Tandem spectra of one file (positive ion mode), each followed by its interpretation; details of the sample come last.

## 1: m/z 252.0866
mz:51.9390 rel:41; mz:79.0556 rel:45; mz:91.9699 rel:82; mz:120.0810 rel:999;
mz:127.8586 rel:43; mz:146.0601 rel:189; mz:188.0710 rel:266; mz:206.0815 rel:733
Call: Likely n-carboxyacetyl-d-phenylalanine, O=C(O)CC(=O)NC(Cc1ccccc1)C(=O)O (C12H13NO5, [M+H]+). RT 1.3 min.
Peaks: 120.0810 C8H10N+ phenylalanine immonium; 146.0601 C9H8NO+; 188.0710 C11H10NO2+ (CH2O2 + H2O lost); 206.0815 C11H12NO3+ (CH2O2 lost)
Structure candidates for C12H13NO5 [M+H]+, most likely first: 0.74 n-carboxyacetyl-d-phenylalanine, O=C(O)CC(=O)NC(Cc1ccccc1)C(=O)O; 0.26 none of these

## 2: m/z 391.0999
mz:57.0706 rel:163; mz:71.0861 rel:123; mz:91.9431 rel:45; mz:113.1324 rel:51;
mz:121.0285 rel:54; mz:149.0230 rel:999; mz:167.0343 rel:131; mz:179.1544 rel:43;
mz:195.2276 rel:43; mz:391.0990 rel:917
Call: [M+Na]+ of C17H20O9; best candidate, uncertain: 3-O-Feruloylquinic acid, COc1cc(C=CC(=O)OC2CC(O)(C(=O)O)CC(O)C2O)ccc1O. A better scan would help confirm this. RT 1.4 min.
Peaks: 57.0706 C4H9+; 71.0861 C5H11+; 121.0285 C7H5O2+; 149.0230 C8H5O3+; 167.0343 C8H7O4+; 391.0990 precursor
Structure candidates for C17H20O9 [M+Na]+, most likely first: 0.60 3-O-Feruloylquinic acid, COc1cc(C=CC(=O)OC2CC(O)(C(=O)O)CC(O)C2O)ccc1O; 0.10 4-Feruloylquinic acid, COc1cc(C=CC(=O)OC2C(O)CC(O)(C(=O)O)CC2O)ccc1O; 0.03 COc1ccc(C=CC(=O)OC2C(O)CC(O)(C(=O)O)CC2O)cc1O; 0.27 none of these

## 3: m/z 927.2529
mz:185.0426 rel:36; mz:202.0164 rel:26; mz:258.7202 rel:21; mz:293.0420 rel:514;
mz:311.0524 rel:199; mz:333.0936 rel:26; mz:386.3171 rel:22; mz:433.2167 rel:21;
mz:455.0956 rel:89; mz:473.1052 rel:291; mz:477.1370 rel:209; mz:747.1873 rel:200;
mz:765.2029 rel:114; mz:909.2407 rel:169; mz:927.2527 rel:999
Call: C42H48NaO22+; most likely C42H48O22 as [M+Na]+. No structure assigned. RT 1.4 min.
Peaks: 185.0426 C6H10NaO5+; 293.0420 C15H10NaO5+; 311.0524 C15H12NaO6+; 433.2167 C31H29O2+; 455.0956 C21H20NaO10+; 473.1052 C21H22NaO11+; 477.1370 C21H26NaO11+; 909.2407 C42H46NaO21+ (H2O lost); 927.2527 precursor

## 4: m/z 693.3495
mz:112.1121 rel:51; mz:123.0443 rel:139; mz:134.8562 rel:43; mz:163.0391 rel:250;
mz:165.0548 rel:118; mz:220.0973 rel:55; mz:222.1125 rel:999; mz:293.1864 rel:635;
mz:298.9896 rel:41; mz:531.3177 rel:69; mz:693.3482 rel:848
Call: Likely O=C(C=Cc1ccc(O)c(O)c1)NCCCN(CCCCNCCCNC(=O)CCc1ccc(O)c(O)c1)C(=O)CCc1ccc(O)c(O)c1 (C37H48N4O9, [M+H]+). RT 1.4 min.
Peaks: 112.1121 C7H14N+; 123.0443 C7H7O2+ (piece *Cc1ccc(O)c(O)c1); 163.0391 C9H7O3+ caffeoyl acylium; 165.0548 C9H9O3+; 220.0973 C12H14NO3+; 222.1125 C12H16NO3+; 293.1864 C16H25N2O3+ (piece *CCCCNCCCNC(=O)CCc1ccc(O)c(O)c1); 531.3177 C28H43N4O6+; 693.3482 precursor
Structure candidates for C37H48N4O9 [M+H]+, most likely first: 0.76 O=C(C=Cc1ccc(O)c(O)c1)NCCCN(CCCCNCCCNC(=O)CCc1ccc(O)c(O)c1)C(=O)CCc1ccc(O)c(O)c1; 0.24 none of these

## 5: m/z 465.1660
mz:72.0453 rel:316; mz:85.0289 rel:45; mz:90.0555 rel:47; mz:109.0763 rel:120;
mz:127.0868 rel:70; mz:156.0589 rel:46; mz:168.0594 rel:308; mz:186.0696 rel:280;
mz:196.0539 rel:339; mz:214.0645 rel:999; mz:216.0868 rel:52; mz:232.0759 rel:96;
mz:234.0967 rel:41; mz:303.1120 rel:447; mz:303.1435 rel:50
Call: Precursor loses C6H10O5 to 303.1120. By mass alone: 127.0868 C6H11N2O+, 109.0763 C6H9N2+. Ranked ion formulas (unconfirmed): C17H29N4O9S+, score 0.10. RT 1.4 min.

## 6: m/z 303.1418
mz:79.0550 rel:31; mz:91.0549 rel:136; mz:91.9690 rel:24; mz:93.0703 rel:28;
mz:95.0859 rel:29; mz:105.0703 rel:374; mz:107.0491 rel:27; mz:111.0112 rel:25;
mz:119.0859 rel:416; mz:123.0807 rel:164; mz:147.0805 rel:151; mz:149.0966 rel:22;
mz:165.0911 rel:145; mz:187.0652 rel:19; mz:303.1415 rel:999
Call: Ranked ion formulas (unconfirmed): C18H23O2S+, score 0.53; C12H24NaO7+, score 0.44. If C18H23O2S+: peaks explained: 165.0911 C10H13O2+, 149.0966 C10H13O+, 147.0805 C10H11O+, 123.0807 C8H11O+, 119.0859 C9H11+, 107.0491 C7H7O+, 105.0703 C8H9+, 95.0859 C7H11+, 93.0703 C7H9+, 91.0549 C7H7+, 79.0550 C6H7+. RT 1.5 min.

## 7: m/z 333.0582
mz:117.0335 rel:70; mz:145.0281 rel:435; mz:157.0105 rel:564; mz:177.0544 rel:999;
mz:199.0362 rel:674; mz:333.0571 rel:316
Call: Likely feruloyl malate, COc1cc(C=CC(=O)OC(CC(=O)O)C(=O)O)ccc1O (C14H14O8, [M+Na]+). RT 1.5 min.
Peaks: 117.0335 C8H5O+; 145.0281 C9H5O2+; 157.0105 C4H6NaO5+; 177.0544 C10H9O3+ feruloyl acylium; 199.0362 C10H8NaO3+; 333.0571 precursor
Structure candidates for C14H14O8 [M+Na]+, most likely first: 0.83 feruloyl malate, COc1cc(C=CC(=O)OC(CC(=O)O)C(=O)O)ccc1O; 0.17 none of these

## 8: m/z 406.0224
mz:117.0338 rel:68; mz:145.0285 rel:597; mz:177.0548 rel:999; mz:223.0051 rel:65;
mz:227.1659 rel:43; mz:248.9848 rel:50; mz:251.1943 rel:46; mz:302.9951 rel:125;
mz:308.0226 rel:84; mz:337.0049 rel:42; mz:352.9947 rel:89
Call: No confident match or formula. RT 1.5 min.

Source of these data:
Species: Solanum tuberosum
Instrument: Orbitrap
Extract: methanol with 1% acetic acid
Material: tuber skin (periderm)
Tags: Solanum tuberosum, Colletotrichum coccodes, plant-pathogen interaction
